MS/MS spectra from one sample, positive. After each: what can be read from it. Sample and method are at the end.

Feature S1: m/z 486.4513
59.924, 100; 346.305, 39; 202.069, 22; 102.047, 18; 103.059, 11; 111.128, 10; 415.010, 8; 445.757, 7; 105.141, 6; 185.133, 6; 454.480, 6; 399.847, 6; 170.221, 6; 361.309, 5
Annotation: Ion formula probably C29H60NO4+. Some main peaks are unassigned, so the spectrum may be mixed. Observed at 2765 s.

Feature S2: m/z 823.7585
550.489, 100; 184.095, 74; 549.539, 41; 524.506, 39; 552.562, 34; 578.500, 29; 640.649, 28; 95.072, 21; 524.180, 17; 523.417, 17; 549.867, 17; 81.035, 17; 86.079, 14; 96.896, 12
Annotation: Ion formula probably C51H100NO6+. The selected precursor is its M+1 isotope peak. Observed at 2764 s.

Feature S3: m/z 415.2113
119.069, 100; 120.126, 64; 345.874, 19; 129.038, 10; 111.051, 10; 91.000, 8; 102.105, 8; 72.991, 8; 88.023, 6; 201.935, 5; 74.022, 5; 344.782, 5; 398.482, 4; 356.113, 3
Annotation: Ion formula probably C24H31O6+. Confidence 0.85. Observed at 2757 s.
Peak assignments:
  119.069: C5H11O3+
  72.991: C2HO3+

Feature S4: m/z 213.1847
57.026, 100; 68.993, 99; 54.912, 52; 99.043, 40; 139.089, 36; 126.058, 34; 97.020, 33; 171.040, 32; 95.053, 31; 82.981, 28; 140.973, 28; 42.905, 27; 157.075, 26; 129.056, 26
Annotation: Ion formula probably C13H25O2+. Some main peaks are unassigned, so the spectrum may be mixed. Observed at 2760 s.

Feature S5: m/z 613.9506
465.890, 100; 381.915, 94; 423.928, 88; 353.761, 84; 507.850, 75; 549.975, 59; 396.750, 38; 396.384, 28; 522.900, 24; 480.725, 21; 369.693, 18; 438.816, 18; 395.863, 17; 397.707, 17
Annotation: Reads as inorganic or metal-containing ion. Confidence 0.65. Observed at 2766 s.

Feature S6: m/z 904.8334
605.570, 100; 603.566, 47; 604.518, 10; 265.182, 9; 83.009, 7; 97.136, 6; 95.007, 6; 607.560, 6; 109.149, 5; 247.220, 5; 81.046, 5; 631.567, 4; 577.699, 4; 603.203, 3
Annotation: Ion formula probably C57H110NO6+. Observed at 2763 s.

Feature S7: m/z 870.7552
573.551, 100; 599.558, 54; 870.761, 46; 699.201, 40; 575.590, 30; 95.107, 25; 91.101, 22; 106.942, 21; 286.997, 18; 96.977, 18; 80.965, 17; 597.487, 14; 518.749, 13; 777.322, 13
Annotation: Ion formula probably C55H100NO6+. Observed at 2760 s.

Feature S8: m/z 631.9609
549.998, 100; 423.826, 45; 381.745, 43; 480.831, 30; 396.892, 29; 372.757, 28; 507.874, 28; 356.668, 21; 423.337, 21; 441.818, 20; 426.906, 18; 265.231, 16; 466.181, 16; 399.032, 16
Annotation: Reads as inorganic or metal-containing ion. Confidence 0.65. Observed at 2757 s.

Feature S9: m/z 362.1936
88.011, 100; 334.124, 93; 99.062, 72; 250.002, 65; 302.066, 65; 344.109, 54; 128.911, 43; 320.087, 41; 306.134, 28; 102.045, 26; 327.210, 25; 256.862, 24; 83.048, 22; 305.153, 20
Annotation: Ion formula probably C18H29NNaO5+. This ion alone may not settle the call. Observed at 2759 s.

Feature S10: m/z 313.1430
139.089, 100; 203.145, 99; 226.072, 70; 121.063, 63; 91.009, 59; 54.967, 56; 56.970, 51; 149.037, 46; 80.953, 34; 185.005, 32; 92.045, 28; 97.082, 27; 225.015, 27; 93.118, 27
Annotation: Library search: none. No confident formula. Observed at 2757 s.

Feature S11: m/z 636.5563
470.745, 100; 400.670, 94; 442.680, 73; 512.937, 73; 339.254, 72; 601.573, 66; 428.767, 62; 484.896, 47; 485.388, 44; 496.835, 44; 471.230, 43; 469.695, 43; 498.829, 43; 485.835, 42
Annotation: Reads as inorganic or metal-containing ion. Confidence 0.65. Observed at 2766 s.

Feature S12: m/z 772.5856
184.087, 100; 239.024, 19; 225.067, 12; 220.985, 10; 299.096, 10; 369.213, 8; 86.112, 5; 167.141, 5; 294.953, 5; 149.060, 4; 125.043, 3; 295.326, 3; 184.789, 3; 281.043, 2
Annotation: Ion formula probably C43H83NO8P+. Likely class: Glycerophospholipids. Confidence 0.57. Observed at 2759 s.
Peak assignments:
  225.067: C11H14O3P+
  184.087: C13H12O+•

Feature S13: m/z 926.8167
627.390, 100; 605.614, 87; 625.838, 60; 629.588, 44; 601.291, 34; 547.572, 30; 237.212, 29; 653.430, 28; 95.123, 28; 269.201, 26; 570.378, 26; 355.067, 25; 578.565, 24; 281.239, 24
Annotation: Ion formula C59H108NO6+; adduct and structure open. Some main peaks are unassigned, so the spectrum may be mixed. Observed at 2765 s.

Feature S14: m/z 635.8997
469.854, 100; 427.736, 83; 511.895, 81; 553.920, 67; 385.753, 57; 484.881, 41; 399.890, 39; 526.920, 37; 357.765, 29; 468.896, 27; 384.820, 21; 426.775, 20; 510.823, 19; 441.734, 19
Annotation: Reads as inorganic or metal-containing ion. Confidence 0.65. Observed at 2766 s.

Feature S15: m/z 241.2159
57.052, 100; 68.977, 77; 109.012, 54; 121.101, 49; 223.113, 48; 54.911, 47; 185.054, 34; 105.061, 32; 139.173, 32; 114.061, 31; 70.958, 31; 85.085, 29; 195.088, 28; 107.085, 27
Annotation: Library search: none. No confident formula. Observed at 2766 s.

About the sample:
Source: Homo sapiens
MS platform: Orbitrap Eclipse
Preparation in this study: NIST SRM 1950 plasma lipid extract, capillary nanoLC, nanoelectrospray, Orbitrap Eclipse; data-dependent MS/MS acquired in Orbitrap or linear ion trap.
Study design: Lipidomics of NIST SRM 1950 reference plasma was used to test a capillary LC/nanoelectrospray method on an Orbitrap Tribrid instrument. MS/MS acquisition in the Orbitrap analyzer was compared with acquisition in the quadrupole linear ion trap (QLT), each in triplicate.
Method: MS/MS in quadrupole linear ion trap
Material: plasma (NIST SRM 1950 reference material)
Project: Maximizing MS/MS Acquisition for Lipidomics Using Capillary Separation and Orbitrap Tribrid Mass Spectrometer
Keywords: lipidomics, nanoLC, tribrid instrument
Repository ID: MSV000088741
